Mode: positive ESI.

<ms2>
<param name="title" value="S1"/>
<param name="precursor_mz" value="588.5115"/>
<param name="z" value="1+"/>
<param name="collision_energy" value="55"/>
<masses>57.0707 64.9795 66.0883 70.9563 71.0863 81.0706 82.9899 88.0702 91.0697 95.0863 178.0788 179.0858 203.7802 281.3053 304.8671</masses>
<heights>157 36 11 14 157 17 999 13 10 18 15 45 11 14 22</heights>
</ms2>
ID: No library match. Candidate ion formulas, none certain: C34H71NO4P+ 0.63. The first would be C34H70NO4P as [M+H]+. Assuming C34H71NO4P+: fragments: 82.9899 H4O3P+, 71.0863 C5H11+, 57.0707 C4H9+. tR 13.6 min.

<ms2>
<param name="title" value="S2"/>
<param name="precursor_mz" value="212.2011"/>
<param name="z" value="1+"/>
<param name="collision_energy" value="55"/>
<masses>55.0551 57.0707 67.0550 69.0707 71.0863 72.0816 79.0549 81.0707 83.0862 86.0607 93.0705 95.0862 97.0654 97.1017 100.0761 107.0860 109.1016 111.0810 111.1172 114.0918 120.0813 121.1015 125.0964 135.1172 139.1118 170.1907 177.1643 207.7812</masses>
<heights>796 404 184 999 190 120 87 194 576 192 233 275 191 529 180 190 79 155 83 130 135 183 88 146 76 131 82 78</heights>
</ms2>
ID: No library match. Formula: undetermined. Mass differences fit C2H2O to 170.1907. Fragments with one fitting formula: 170.1907 C11H24N+, 125.0964 C8H13O+, 114.0918 C6H12NO+, 111.1172 C8H15+, 111.0810 C7H11O+, 109.1016 C8H13+, 100.0761 C5H10NO+, 97.1017 C7H13+, 97.0654 C6H9O+, 95.0862 C7H11+, 86.0607 C4H8NO+, 83.0862 C6H11+, 81.0707 C6H9+, 72.0816 C4H10N+, 71.0863 C5H11+, 69.0707 C5H9+, 67.0550 C5H7+. tR 13.6 min.

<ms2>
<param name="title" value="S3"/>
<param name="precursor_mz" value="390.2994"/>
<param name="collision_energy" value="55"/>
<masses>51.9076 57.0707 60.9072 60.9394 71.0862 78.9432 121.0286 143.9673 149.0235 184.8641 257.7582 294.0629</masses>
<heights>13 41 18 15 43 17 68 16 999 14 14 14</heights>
<ion>"" "C4H9+" "" "" "C5H11+" "" "C7H5O2+" "" "C8H5O3+" "" "" ""</ion>
</ms2>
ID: Best ion formula, uncertain: C24H40NO3+. Likely class: Benzene and substituted derivatives. Confidence 0.52. tR 13.6 min.

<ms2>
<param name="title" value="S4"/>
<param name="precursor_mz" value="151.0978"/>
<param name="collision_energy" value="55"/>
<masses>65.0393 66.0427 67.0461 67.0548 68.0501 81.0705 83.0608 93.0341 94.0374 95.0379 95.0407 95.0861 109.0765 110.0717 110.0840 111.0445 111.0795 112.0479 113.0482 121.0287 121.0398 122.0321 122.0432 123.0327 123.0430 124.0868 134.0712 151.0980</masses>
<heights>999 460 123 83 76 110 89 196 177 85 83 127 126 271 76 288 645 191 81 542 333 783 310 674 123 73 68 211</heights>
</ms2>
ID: Likely formula C7H10N4 ([M+H]+, ion C7H11N4+). The spectrum may be mixed. tR 13.6 min.

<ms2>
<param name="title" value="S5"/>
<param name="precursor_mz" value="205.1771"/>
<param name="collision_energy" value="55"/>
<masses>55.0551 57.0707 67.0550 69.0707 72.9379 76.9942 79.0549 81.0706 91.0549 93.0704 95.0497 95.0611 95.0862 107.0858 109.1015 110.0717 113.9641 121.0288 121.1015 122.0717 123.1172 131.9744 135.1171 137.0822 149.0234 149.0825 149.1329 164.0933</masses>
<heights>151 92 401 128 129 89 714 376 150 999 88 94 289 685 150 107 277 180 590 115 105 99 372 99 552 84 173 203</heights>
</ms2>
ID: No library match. Formula: undetermined. tR 13.6 min.

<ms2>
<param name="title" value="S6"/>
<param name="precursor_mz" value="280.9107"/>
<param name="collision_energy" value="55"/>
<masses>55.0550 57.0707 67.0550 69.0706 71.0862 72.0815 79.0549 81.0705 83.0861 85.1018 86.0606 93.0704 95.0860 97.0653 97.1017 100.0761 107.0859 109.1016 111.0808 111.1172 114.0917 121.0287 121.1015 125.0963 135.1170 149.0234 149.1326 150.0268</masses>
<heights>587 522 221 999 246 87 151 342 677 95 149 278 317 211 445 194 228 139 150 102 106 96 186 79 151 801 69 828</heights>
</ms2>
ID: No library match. Formula: undetermined. Fragments with one fitting formula: 79.0549 C6H7+, 72.0815 C4H10N+, 71.0862 C5H11+, 69.0706 C5H9+, 67.0550 C5H7+. The spectrum may be mixed. tR 13.6 min.

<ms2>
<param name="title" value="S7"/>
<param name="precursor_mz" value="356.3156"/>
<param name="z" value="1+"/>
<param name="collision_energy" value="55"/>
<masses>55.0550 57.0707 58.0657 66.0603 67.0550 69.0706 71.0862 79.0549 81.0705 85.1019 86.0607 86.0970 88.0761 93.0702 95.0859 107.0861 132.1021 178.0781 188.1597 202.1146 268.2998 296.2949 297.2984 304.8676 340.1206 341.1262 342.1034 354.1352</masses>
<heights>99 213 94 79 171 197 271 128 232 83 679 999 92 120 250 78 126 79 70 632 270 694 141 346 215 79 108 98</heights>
<ion>"C4H7+" "C4H9+" "C3H8N+" "" "C5H7+" "C5H9+" "C5H11+" "C6H7+" "C6H9+" "C6H13+" "C4H8NO+" "C5H12N+" "C4H10NO+" "C7H9+" "C7H11+" "C8H11+" "C6H14NO2+" "" "" "" "" "" "" "" "" "" "" ""</ion>
</ms2>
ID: Best ion formula, uncertain: C21H42NO3+. Confidence 0.87. tR 13.6 min.

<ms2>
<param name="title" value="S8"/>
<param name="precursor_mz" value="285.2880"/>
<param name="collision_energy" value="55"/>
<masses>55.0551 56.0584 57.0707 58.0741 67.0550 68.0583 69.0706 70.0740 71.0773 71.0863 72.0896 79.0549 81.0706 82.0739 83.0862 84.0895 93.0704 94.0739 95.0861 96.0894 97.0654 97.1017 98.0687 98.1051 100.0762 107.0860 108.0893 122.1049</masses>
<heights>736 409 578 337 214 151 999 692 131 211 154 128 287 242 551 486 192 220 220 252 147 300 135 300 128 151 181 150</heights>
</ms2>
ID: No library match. Formula: undetermined. Fragments with one fitting formula: 83.0862 C6H11+, 81.0706 C6H9+, 79.0549 C6H7+, 71.0863 C5H11+, 69.0706 C5H9+. tR 13.6 min.

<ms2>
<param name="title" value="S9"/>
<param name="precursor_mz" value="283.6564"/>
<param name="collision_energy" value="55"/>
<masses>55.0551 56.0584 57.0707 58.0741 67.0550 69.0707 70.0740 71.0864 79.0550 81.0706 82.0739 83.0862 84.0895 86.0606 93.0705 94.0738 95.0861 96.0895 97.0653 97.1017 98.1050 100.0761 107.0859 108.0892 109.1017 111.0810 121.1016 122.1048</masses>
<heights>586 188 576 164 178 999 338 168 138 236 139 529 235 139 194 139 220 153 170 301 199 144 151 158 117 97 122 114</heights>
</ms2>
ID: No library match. Formula: undetermined. Fragments with one fitting formula: 83.0862 C6H11+, 81.0706 C6H9+, 79.0550 C6H7+, 69.0707 C5H9+. The spectrum may be mixed. tR 13.7 min.

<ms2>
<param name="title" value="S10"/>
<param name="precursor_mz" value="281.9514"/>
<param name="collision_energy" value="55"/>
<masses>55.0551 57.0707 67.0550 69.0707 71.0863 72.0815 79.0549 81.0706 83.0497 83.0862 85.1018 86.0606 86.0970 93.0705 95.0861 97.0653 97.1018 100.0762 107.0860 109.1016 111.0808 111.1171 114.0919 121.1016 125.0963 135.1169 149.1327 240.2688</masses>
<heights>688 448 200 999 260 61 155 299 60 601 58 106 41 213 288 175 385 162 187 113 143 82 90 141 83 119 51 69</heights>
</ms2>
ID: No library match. Formula: undetermined. Fragments with one fitting formula: 81.0706 C6H9+, 79.0549 C6H7+, 72.0815 C4H10N+, 71.0863 C5H11+, 69.0707 C5H9+, 67.0550 C5H7+. The spectrum may be mixed. tR 13.7 min.

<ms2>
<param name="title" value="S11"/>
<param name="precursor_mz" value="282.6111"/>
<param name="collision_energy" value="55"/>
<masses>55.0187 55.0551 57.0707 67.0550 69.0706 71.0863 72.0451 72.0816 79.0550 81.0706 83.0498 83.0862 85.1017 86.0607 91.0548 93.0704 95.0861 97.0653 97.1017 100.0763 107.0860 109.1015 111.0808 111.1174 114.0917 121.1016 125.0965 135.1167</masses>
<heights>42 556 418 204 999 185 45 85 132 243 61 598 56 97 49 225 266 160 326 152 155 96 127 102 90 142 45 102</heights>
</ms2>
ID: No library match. Formula: undetermined. Fragments with one fitting formula: 81.0706 C6H9+, 79.0550 C6H7+, 72.0816 C4H10N+, 71.0863 C5H11+, 69.0706 C5H9+, 67.0550 C5H7+. The spectrum may be mixed. tR 13.7 min.

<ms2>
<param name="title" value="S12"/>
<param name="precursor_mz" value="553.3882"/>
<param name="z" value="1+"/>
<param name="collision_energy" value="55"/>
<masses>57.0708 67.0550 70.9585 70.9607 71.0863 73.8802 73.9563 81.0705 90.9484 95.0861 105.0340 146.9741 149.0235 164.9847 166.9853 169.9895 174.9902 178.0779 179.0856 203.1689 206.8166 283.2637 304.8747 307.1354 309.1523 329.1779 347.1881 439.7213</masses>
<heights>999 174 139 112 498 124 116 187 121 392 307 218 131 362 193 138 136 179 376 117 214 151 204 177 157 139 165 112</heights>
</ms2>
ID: Best ion formula, uncertain: C30H58NaO5S+. This ion alone may not settle the call. tR 13.7 min.

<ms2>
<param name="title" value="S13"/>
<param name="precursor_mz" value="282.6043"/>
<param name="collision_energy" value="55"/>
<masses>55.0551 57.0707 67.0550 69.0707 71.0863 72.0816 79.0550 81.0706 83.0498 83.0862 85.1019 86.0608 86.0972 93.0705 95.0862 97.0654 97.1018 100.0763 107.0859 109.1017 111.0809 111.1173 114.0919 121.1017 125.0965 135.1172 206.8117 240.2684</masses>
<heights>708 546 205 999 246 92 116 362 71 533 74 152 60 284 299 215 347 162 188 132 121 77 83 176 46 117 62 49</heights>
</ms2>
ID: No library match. Formula: undetermined. Fragments with one fitting formula: 81.0706 C6H9+, 79.0550 C6H7+, 71.0863 C5H11+, 67.0550 C5H7+. The spectrum may be mixed. tR 13.7 min.

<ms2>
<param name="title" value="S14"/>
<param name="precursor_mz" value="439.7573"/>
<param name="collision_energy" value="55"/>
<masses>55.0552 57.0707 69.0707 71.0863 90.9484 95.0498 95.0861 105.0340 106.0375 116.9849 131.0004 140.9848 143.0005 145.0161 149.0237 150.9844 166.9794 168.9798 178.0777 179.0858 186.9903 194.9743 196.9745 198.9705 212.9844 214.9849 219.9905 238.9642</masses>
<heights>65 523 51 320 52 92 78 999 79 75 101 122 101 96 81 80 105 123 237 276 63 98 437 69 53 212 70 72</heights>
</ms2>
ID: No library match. Formula: undetermined. Fragments with one fitting formula: 149.0237 C8H5O3+, 95.0861 C7H11+, 95.0498 C6H7O+, 71.0863 C5H11+. tR 13.7 min.

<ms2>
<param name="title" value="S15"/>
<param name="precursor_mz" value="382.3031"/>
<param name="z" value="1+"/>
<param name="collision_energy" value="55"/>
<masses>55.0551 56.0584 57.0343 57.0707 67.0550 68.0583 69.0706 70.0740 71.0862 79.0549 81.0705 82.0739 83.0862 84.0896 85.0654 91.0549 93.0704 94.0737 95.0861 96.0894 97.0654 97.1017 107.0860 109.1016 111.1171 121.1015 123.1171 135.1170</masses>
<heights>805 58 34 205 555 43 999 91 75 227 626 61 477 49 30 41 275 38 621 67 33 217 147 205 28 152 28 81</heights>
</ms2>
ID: Best ion formula, uncertain: C23H41O4+. tR 13.7 min.

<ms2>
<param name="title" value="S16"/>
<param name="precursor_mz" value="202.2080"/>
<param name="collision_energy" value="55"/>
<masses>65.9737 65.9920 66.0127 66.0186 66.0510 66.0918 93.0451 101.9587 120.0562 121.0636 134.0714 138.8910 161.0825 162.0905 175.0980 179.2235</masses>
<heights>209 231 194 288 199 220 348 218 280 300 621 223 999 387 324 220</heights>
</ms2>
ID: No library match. Formula: undetermined. tR 13.7 min.

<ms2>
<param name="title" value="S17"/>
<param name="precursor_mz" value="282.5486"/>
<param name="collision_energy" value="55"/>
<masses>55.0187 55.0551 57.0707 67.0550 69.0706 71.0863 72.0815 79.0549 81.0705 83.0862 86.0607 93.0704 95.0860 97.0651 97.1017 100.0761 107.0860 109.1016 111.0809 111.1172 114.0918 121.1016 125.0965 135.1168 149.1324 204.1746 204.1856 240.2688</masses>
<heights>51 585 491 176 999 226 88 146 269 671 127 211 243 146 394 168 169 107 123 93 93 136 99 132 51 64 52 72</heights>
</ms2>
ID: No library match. Formula: undetermined. Fragments with one fitting formula: 81.0705 C6H9+, 79.0549 C6H7+, 72.0815 C4H10N+, 71.0863 C5H11+, 69.0706 C5H9+, 67.0550 C5H7+. The spectrum may be mixed. tR 13.7 min.

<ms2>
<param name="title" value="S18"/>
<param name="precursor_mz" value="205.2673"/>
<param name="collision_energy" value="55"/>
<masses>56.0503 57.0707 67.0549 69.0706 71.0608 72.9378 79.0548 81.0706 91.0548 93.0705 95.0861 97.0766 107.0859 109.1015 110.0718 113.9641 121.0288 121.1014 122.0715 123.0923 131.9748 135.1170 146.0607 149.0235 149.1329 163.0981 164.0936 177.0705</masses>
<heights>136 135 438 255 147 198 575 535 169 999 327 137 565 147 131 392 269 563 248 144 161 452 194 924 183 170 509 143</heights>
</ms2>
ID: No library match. Formula: undetermined. tR 13.7 min.

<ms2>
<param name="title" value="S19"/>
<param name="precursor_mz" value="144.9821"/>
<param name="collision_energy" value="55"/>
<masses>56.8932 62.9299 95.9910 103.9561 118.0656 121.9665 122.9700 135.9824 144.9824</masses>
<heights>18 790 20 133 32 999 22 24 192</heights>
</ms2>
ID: Reads as inorganic or metal-containing ion. A better scan would help confirm this. Confidence 0.78. tR 13.7 min.

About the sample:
Organism or sample type: Bacteroides fragilis
Mass spectrometer: Thermo Q-Exactive HF
Treatment: 13C-labelled inulin tracer
Material: microbial cells
Strain: ATCC 25285
Time: 24 h
Method: Fmoc-derivatization-LC-HRMS
Title: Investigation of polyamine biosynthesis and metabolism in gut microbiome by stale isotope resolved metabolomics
